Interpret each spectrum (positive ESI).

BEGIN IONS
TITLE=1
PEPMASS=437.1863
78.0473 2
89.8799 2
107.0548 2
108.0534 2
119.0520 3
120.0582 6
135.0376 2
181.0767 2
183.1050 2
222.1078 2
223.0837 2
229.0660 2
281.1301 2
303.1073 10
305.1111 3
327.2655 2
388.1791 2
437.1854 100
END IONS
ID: Formula: undetermined. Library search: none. tR 303 s.

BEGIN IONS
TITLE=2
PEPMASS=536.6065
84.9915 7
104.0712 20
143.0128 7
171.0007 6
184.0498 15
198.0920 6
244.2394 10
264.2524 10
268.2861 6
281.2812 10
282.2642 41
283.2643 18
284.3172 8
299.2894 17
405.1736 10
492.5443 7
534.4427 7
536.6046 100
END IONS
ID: Low-mass fragments fit 104.0712 C4H10NO2+. Formula: undetermined. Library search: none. tR 432 s.

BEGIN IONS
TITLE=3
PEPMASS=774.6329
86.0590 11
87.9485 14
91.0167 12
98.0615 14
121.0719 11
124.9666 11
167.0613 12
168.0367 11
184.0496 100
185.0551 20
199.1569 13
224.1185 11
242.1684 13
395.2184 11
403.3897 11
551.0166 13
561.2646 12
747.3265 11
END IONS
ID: Low-mass fragments fit 86.0590 C4H8NO+. Formula: undetermined. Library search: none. tR 478 s.

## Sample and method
Organism or sample type: Homo sapiens
Acquired on: maXis
Study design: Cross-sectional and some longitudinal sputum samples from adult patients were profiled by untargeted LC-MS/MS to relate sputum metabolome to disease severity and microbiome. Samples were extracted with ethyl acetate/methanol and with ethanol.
Material: sputum
Method: C18 reversed-phase, positive ESI, maXis qTOF
Title: Cross Sectional CF Sputum Samples
